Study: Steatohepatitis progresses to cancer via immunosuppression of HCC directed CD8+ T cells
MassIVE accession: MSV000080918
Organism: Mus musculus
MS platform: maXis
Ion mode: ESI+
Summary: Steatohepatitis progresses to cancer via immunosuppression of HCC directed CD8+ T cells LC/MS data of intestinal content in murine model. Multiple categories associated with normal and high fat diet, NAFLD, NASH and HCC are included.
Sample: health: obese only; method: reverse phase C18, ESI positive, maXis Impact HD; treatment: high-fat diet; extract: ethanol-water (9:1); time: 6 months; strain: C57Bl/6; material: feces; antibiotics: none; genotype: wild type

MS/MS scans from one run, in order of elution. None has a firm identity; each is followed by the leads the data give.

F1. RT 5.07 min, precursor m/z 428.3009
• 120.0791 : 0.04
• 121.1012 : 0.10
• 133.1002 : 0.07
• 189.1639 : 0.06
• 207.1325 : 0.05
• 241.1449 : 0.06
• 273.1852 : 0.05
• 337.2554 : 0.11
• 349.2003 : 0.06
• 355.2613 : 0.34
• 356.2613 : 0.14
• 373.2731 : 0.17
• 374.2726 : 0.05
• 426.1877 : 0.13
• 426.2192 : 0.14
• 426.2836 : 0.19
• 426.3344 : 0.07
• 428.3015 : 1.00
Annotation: Tentative composition C23H42NO6+. A better scan would help confirm this.

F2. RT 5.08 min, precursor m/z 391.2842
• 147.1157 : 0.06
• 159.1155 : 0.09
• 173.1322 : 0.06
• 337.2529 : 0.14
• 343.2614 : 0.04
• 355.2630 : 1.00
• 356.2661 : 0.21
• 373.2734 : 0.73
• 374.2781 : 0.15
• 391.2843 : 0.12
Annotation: Composition C24H39O4+; not identified further. A better scan would help confirm this. (p = 0.97).
Assigned peaks: 173.1322 = C13H17+ | 337.2529 = C24H33O+ (3 H2O lost) | 355.2630 = C24H35O2+ (2 H2O lost) | 373.2734 = C24H37O3+ (H2O lost) | 391.2843 = C24H39O4+ (precursor)

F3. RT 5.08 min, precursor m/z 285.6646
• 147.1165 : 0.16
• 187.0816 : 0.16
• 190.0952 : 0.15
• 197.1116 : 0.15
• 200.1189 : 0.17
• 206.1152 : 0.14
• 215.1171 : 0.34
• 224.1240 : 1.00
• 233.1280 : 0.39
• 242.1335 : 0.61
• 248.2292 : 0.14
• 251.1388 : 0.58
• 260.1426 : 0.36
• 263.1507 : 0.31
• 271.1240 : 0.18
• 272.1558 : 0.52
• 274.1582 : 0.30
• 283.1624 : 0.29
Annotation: No confident match or formula.

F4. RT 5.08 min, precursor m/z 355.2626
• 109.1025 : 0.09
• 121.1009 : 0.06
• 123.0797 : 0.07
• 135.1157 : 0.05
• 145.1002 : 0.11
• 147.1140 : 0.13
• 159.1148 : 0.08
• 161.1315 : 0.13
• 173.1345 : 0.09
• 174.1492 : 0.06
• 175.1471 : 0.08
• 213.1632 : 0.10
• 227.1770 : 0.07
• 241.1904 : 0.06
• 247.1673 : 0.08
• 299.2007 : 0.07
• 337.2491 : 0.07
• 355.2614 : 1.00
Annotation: Neutral losses: C4H8 to 299.2007. Fragments with one fitting formula: 121.1009 C9H13+.

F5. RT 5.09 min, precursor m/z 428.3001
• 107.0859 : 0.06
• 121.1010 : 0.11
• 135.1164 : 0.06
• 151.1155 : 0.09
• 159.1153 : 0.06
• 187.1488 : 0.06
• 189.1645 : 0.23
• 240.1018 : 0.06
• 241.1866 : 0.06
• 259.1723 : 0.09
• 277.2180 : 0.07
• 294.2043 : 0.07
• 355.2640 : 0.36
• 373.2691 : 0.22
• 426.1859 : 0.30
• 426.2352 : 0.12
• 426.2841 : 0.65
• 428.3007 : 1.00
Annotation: Tentative composition C23H42NO6+. A better scan would help confirm this.

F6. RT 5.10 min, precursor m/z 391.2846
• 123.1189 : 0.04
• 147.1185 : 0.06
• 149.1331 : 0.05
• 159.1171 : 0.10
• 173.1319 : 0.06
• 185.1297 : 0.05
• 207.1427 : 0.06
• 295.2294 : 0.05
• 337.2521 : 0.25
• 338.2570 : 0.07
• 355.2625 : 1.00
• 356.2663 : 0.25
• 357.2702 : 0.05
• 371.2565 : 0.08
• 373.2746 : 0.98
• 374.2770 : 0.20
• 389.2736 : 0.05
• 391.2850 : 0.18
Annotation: Composition C24H39O4+; not identified further. A better scan would help confirm this. (p = 0.97).
Assigned peaks: 149.1331 = C11H17+ | 159.1171 = C12H15+ | 173.1319 = C13H17+ | 337.2521 = C24H33O+ (3 H2O lost) | 355.2625 = C24H35O2+ (2 H2O lost) | 373.2746 = C24H37O3+ (H2O lost) | 391.2850 = C24H39O4+ (precursor)

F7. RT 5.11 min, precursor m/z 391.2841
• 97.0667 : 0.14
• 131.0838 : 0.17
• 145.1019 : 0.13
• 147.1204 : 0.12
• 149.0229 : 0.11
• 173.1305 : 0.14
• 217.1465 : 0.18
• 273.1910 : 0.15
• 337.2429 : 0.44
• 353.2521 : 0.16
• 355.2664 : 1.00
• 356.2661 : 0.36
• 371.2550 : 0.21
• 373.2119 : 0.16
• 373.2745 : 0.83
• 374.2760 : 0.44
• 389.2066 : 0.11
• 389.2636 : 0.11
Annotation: Composition C24H39O4+; not identified further.

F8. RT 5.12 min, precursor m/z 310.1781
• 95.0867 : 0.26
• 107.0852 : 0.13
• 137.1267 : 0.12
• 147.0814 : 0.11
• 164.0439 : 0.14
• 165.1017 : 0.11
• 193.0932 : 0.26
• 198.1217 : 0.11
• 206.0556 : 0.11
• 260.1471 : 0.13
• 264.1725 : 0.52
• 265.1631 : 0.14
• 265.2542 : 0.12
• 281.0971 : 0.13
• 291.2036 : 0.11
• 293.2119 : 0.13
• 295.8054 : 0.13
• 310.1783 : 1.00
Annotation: Neutral losses: CH2O2 to 264.1725. Fragments with one fitting formula: 107.0852 C8H11+.

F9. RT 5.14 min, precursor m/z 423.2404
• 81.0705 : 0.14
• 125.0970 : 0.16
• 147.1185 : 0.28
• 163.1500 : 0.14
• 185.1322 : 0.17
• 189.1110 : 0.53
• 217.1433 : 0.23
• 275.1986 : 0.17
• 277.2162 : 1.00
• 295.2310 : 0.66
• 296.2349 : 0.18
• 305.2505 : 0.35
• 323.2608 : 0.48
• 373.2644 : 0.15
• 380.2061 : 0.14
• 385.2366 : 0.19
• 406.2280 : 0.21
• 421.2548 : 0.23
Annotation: Tentative composition C20H39O7S+. A better scan would help confirm this.

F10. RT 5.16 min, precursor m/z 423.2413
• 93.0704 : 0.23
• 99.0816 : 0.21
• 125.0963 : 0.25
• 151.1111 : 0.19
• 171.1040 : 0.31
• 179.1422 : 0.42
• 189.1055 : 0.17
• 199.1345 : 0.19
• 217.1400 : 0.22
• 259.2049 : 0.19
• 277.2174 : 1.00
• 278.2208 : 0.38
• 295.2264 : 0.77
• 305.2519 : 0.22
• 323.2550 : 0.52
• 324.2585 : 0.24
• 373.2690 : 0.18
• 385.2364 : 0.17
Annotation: Tentative composition C20H39O7S+. A better scan would help confirm this.

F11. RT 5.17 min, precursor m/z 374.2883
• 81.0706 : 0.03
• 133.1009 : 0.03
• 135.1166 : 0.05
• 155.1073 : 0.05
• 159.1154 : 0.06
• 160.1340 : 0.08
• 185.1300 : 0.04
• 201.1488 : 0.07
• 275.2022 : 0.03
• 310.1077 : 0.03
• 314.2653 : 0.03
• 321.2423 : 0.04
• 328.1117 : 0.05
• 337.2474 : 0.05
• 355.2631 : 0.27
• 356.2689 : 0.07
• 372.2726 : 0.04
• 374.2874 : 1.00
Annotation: Fragments with one fitting formula: 160.1340 C8H18NO2+, 155.1073 C9H15O2+, 135.1166 C10H15+, 133.1009 C10H13+, 81.0706 C6H9+.

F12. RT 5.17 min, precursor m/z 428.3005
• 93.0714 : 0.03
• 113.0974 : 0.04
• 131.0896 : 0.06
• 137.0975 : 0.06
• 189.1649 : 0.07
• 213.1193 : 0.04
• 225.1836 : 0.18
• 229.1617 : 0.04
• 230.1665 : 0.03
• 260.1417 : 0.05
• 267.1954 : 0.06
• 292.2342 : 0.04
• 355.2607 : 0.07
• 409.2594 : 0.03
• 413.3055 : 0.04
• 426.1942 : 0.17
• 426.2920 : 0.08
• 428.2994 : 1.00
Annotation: Tentative composition C23H42NO6+. A better scan would help confirm this.

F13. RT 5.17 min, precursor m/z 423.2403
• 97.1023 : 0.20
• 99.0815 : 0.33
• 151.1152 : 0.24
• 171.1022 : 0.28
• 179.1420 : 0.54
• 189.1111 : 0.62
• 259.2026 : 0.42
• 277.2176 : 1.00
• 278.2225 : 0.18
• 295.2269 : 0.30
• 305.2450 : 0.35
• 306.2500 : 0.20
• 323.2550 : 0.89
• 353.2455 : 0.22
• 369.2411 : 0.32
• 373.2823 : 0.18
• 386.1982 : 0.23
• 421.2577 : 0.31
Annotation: Tentative composition C20H39O7S+. A better scan would help confirm this.

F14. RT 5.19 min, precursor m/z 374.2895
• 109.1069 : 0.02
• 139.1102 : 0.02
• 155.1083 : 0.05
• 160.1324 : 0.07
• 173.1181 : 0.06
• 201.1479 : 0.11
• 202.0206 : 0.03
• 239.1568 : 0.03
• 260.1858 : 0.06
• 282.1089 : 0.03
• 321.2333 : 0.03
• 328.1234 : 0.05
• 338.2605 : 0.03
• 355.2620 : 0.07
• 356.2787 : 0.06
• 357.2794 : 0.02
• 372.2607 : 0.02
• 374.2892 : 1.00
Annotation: Tentative composition C20H40NO5+.

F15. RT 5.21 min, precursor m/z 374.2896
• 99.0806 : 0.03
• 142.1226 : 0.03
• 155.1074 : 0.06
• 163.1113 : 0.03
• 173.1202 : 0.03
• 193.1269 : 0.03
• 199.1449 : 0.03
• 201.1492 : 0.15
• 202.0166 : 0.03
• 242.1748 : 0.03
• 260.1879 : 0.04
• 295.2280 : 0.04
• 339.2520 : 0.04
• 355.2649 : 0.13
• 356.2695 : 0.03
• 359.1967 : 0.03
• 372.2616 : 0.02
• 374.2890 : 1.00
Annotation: Tentative composition C20H40NO5+. A better scan would help confirm this.

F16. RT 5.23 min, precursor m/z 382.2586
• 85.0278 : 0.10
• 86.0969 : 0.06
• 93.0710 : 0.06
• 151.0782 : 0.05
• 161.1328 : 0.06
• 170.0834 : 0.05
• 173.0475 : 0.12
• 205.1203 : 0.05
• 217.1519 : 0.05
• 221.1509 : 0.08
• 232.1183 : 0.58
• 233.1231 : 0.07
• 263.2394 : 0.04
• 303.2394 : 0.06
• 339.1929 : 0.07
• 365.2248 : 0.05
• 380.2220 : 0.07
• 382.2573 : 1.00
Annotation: Tentative composition C21H36NO5+. A better scan would help confirm this. (p = 0.81).
Assigned peaks: 85.0278 = C4H5O2+ | 86.0969 = C5H12N+ | 161.1328 = C12H17+ | 173.0475 = C10H7NO2+• | 232.1183 = C10H18NO5+ | 382.2573 = C21H36NO5+ (precursor)
Structure candidates for C21H32O5 [M+NH4]+, most likely first: COC(=O)C1(C)CCCC2(C)C3CC4OOC3(C=C4C(C)(C)O)CCC12 (0.06) | C=C1CCC2C(C)(CO)C(O)CCC2(C)C1CC=C1C(=O)OCC1OC (0.06) | C=C1CCC2C(C)(CO)C(O)CCC2(C)C1CC(OC)C1=CCOC1=O (0.03) | other (0.85)

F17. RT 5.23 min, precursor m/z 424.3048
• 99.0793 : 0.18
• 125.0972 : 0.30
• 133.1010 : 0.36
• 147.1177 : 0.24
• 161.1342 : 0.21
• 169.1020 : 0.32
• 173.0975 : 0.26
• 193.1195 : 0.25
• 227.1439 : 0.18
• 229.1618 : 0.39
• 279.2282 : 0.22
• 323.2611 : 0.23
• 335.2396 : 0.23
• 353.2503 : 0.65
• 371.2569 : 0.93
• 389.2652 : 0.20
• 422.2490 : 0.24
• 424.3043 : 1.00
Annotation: Tentative composition C24H42NO5+.

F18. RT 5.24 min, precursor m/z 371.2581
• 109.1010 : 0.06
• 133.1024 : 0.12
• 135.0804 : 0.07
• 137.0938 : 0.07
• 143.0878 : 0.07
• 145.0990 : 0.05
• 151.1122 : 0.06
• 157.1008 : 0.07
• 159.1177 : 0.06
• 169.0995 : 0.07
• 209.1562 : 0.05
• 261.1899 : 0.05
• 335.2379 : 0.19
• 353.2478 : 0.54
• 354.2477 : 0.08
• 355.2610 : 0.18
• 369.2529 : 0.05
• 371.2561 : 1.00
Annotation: Neutral losses: H2O to 353.2478, 2 H2O to 335.2379. Fragments with one fitting formula: 159.1177 C12H15+, 157.1008 C12H13+, 151.1122 C10H15O+, 109.1010 C8H13+.

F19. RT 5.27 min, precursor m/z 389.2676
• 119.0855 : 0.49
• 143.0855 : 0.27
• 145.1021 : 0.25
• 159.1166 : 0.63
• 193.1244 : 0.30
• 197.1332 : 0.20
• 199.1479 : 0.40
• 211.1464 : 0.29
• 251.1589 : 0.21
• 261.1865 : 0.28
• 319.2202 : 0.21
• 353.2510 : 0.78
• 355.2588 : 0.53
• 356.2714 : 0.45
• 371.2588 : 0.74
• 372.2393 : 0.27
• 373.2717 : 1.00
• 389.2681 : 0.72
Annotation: Composition C24H37O4+; not identified further.

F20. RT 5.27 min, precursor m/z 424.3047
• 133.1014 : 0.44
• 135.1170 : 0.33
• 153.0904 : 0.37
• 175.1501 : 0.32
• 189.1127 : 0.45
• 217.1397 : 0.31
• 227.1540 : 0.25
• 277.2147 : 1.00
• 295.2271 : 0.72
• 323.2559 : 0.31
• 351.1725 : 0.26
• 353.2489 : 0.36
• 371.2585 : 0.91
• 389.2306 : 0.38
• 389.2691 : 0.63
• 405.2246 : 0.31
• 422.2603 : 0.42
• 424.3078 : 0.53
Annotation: Tentative composition C24H42NO5+.

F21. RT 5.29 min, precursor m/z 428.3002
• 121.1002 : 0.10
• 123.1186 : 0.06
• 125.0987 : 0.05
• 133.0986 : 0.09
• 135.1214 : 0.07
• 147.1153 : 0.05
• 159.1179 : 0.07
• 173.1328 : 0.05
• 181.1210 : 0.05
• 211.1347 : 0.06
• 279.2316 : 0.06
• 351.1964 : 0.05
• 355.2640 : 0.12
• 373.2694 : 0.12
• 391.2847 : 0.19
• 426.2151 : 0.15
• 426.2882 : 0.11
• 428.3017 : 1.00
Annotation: Tentative composition C23H42NO6+.

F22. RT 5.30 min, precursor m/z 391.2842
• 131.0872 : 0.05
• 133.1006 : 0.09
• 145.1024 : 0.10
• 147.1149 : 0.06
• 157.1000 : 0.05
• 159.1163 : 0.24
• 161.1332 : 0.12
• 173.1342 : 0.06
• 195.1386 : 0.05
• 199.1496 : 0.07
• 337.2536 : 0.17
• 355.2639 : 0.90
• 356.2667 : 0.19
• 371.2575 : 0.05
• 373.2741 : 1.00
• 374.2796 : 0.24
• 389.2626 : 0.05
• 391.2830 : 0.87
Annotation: Tentatively cholic acid, CC(CCC(=O)O)C1CCC2C3C(O)CC4CC(O)CCC4(C)C3CC(O)C12C or a related isomer (C24H40O5, [M+H-H2O]+). Class: Steroids and steroid derivatives. (p = 0.59).
Assigned peaks: 133.1006 = C10H13+ | 145.1024 = C11H13+ | 159.1163 = C12H15+ | 161.1332 = C12H17+ | 195.1386 = C12H19O2+ | 337.2536 = C24H33O+ (3 H2O lost) | 355.2639 = C24H35O2+ (2 H2O lost) | 373.2741 = C24H37O3+ (H2O lost) | 391.2830 = C24H39O4+ (precursor)
Structure candidates, most likely first: 3beta-Hydroxy-11-oxo-5beta-cholan-24-oic Acid, CC(CCC(=O)O)C1CCC2C3CCC4CC(O)CCC4(C)C3C(=O)CC12C as [M+H]+ (0.06) | cholic acid, CC(CCC(=O)O)C1CCC2C3C(O)CC4CC(O)CCC4(C)C3CC(O)C12C as [M+H-H2O]+ (0.04) | 3a,7k-chenodeoxy-cholic-acid, CC(CCC(=O)O)C1CCC2C3C(=O)CC4CC(O)CCC4(C)C3CCC12C as [M+H]+ (0.04) | other (0.86)

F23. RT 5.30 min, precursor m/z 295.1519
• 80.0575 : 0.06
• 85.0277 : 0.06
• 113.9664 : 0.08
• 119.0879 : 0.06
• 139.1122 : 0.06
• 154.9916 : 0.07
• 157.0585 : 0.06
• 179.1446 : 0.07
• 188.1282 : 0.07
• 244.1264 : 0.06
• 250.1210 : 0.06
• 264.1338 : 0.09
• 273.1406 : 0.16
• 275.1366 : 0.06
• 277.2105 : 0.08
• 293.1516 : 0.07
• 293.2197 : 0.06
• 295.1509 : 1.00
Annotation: Composition C14H24NaO5+; not identified further. Another ion of the same compound would help confirm this.

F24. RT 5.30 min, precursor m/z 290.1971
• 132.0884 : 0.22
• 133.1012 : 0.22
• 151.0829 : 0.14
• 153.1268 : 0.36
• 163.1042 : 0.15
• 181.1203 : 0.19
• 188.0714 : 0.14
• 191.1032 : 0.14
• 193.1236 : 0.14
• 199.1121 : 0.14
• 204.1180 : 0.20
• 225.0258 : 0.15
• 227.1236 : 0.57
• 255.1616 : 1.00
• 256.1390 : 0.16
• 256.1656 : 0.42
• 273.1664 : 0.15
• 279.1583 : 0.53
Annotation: Composition C14H28NO5+; not identified further. A better scan would help confirm this. Some main peaks are unassigned, so the spectrum may be mixed.

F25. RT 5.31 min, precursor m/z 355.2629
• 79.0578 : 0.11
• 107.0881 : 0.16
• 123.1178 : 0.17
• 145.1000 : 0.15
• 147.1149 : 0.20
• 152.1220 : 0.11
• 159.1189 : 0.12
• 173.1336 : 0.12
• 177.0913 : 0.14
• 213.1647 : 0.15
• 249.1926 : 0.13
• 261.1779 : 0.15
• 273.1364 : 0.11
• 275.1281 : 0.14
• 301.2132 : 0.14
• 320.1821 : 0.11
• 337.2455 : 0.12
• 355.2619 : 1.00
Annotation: Tentative composition C24H35O2+. Possibly formed in the source.
